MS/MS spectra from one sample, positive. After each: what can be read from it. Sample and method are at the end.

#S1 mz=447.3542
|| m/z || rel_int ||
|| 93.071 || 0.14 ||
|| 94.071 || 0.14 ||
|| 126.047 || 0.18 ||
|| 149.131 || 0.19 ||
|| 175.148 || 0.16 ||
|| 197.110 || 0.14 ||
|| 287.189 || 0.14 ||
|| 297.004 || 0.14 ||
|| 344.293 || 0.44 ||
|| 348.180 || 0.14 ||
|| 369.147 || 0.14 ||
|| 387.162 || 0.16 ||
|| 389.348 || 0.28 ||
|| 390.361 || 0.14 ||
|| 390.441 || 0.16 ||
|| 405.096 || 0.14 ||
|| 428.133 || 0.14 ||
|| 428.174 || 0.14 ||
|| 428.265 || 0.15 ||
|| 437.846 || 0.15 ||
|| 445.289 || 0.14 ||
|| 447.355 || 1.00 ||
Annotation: The ion is C25H48N2NaO3+. Another ion of the same compound would help confirm this. Some main peaks are unassigned, so the spectrum may be mixed. It comes off at 6.0 min.

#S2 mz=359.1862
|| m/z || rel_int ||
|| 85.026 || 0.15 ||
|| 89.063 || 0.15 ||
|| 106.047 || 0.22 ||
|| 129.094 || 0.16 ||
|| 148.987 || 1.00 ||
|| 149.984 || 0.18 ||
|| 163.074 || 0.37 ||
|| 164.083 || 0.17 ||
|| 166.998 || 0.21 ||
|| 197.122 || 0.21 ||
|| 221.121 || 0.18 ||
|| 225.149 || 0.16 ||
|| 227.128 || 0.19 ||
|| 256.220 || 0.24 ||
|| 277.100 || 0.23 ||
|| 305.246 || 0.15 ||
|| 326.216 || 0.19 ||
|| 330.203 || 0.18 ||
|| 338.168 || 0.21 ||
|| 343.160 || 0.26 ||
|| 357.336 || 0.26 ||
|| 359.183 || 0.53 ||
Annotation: Tentative composition C16H32NaO5S+. Another ion of the same compound would help confirm this. It comes off at 6.1 min.

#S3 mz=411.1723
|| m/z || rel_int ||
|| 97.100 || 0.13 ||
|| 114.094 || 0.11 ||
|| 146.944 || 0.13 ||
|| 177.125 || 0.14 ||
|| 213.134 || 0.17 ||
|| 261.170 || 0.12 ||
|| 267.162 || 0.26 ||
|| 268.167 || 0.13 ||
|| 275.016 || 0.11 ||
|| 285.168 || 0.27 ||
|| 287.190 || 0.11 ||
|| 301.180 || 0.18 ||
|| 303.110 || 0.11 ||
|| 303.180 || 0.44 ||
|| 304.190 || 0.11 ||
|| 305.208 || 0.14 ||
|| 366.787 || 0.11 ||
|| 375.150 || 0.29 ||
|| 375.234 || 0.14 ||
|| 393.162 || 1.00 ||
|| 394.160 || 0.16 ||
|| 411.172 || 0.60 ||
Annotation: Mass differences fit H2O to 393.162, 2 H2O to 375.150. Fragments with one fitting formula: 97.100 C7H13+. Ranked ion formulas (unconfirmed): C23H27N2O3S+, score 0.29. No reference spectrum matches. It comes off at 6.1 min.

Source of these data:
Organism: Homo sapiens
Instrument: maXis
Preparation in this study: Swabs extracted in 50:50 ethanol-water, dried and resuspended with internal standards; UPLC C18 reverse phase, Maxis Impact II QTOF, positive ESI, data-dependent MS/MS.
Run details: clinical group: healthy; time: Week 7; material: skin swab, chest; method: reverse phase C18, positive ESI, Maxis Impact II
Data set: Lululemon clothes study
